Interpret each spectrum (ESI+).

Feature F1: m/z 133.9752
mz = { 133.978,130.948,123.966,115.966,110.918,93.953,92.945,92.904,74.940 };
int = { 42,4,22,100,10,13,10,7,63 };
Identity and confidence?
Reads as inorganic or metal-containing ion. Retention 615 s.

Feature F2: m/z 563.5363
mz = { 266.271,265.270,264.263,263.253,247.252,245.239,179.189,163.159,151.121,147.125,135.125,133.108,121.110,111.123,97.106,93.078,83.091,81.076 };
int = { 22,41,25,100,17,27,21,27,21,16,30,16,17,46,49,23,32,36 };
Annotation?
Fragments with one fitting formula: 147.125 C5H15N4O+. Retention 572 s.

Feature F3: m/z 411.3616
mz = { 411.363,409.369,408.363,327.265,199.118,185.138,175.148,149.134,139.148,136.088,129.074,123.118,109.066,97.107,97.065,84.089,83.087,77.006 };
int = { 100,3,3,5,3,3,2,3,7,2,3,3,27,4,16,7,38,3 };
label = ["C29H47O+ (precursor)","","","","","","C13H19+","","C10H19+","","","C9H15+","C7H9O+","","C6H9O+","","C6H11+",""]
Which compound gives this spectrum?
Ion formula probably C29H47O+. Class: Steroids and steroid derivatives. Retention 546 s.
Ranked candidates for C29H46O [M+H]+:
  Stigmasta-4,22-dien-3-one, CCC(C=CC(C)C1CCC2C3CCC4=CC(=O)CCC4(C)C3CCC12C)C(C)C, p=0.15
  CC(C)=C(C)CCC(C)C1CCC2C3C(C)CC4=CC(=O)CCC4(C)C3CCC12C, p=0.06
  CCC(=CCC(C)C)C(C)C1CCC2C3CCC4=CC(=O)CCC4(C)C3CCC12C, p=0.06
  CC=C(CCC(C)C1CCC2C3CCC4=CC(=O)CCC4(C)C3CCC12C)C(C)C, p=0.04
  C=C(CCC(C)C1CCC2C3CCC4=CC(=O)CCC4(C)C3CCC12C)C(C)(C)C, p=0.04
  not listed, p=0.65

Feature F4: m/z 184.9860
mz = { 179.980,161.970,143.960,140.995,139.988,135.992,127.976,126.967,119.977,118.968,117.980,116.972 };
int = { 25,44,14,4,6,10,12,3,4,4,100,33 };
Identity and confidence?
Reads as inorganic or metal-containing ion. Retention 619 s.

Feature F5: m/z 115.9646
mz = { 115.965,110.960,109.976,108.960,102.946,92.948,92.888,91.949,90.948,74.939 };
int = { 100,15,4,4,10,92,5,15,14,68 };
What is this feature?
Reads as inorganic or metal-containing ion. Retention 619 s.

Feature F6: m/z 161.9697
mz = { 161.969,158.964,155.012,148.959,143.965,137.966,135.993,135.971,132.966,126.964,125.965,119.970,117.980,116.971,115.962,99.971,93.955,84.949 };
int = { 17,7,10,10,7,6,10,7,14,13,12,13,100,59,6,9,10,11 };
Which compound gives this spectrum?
Reads as inorganic or metal-containing ion. Retention 616 s.

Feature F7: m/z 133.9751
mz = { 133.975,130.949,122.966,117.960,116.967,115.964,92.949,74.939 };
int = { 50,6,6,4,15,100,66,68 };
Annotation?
Reads as inorganic or metal-containing ion. Retention 617 s.

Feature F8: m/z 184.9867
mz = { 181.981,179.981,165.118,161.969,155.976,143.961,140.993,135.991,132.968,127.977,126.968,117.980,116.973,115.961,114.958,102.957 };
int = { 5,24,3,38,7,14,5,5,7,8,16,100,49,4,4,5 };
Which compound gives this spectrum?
Reads as inorganic or metal-containing ion. Retention 614 s.

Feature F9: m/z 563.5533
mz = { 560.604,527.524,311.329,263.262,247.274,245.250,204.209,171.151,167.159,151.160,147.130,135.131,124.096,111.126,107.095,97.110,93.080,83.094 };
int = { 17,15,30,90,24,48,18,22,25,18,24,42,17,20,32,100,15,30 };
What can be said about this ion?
Fragments with one fitting formula: 171.151 C9H19N2O+. Retention 576 s.

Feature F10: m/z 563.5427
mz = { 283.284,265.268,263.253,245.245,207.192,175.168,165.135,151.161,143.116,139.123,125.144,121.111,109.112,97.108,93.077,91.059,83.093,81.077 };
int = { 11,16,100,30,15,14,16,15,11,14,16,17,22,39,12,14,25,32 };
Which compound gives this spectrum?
No confident match or formula. Retention 574 s.

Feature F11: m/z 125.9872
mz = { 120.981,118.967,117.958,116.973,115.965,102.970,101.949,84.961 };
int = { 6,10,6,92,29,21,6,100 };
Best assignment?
Reads as inorganic or metal-containing ion. Retention 618 s.

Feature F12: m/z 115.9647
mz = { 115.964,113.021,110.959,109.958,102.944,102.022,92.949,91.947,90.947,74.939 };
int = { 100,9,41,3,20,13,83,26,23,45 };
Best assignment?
Reads as inorganic or metal-containing ion. Retention 620 s.

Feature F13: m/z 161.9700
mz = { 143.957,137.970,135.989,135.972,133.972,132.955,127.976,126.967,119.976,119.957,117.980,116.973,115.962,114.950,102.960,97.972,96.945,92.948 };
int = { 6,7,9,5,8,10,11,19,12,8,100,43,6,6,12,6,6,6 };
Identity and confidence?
Reads as inorganic or metal-containing ion. Retention 617 s.

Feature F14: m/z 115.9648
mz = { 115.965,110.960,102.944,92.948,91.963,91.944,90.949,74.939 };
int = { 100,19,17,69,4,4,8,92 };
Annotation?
Reads as inorganic or metal-containing ion. Retention 618 s.

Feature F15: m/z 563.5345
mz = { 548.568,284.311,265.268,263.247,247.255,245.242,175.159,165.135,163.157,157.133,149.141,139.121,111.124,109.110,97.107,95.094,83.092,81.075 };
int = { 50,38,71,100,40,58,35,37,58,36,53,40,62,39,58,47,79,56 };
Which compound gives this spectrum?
Fragments with one fitting formula: 149.141 C5H17N4O+. Retention 571 s.

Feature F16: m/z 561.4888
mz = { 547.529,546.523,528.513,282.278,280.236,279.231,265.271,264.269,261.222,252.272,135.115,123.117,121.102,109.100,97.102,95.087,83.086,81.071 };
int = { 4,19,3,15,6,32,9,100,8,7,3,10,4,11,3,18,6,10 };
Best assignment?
Ion formula probably C36H65O4+. This scan alone may not settle the call. Much of the strong signal is not assigned to this ion. Retention 547 s.

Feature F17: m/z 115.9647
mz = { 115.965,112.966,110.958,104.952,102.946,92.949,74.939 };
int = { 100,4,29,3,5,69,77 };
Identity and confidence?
Reads as inorganic or metal-containing ion. Retention 616 s.

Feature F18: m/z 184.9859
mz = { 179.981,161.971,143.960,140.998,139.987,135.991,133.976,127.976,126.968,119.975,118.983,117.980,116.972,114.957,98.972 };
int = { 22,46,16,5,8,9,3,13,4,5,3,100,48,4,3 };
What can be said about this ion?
Reads as inorganic or metal-containing ion. Retention 620 s.

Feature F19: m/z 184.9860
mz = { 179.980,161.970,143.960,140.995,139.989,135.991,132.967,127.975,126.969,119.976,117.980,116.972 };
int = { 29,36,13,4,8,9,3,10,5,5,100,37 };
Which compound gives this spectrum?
Reads as inorganic or metal-containing ion. Retention 618 s.

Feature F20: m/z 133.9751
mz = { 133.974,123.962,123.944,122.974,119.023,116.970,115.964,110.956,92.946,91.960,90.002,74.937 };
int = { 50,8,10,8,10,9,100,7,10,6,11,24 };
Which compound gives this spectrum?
Reads as inorganic or metal-containing ion. Retention 616 s.

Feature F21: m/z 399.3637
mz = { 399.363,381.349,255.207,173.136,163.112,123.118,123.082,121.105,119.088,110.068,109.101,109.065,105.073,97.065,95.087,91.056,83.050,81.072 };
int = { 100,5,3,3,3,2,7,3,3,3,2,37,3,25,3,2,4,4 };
label = ["C28H47O+ (precursor)","","","","C11H15O+","C9H15+","","","","","C8H13+","C7H9O+","","C6H9O+","C7H11+","","C5H7O+",""]
Best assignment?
Ion C28H47O+, likely [M+H]+ of C28H46O; structure open. Class: Steroids and steroid derivatives. This scan alone may not settle the call. Retention 543 s.
Ranked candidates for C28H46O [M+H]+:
  CCC(C)CCCC(C)C1CCC2C3CCC4=CC(=O)CCC4(C)C3CCC12C, p=0.28
  campest-4-en-3-one, CC(C)C(C)CCC(C)C1CCC2C3CCC4=CC(=O)CCC4(C)C3CCC12C, p=0.10
  CC(C)CCCC(C)C1CCC2C3C(C)CC4=CC(=O)CCC4(C)C3CCC12C, p=0.05
  CCC(CCCC(C)C)C1CCC2C3CCC4=CC(=O)CCC4(C)C3CCC12C, p=0.03
  not listed, p=0.54

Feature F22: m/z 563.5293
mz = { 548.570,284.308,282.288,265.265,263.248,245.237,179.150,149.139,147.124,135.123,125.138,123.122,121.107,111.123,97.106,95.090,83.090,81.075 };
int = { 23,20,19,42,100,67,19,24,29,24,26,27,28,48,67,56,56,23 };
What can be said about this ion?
Fragments with one fitting formula: 149.139 C5H17N4O+, 147.124 C5H15N4O+. Retention 570 s.

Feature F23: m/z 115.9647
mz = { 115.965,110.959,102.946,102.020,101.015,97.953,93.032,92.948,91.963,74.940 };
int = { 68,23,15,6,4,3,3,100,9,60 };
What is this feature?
Reads as inorganic or metal-containing ion. Retention 615 s.

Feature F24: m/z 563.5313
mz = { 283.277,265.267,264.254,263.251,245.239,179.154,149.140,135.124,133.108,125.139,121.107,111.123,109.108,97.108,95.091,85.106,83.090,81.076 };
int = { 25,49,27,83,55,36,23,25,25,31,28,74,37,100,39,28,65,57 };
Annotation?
Fragments with one fitting formula: 149.140 C5H17N4O+. Retention 570 s.

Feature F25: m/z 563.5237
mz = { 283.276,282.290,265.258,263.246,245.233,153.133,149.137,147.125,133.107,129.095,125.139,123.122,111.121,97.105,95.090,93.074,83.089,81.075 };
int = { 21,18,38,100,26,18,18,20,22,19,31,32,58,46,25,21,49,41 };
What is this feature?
Fragments with one fitting formula: 147.125 C5H15N4O+. Retention 567 s.

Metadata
Source: Homo sapiens
Instrument: maXis
Sample: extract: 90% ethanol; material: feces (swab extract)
Project: AMG 500 09202016
Repository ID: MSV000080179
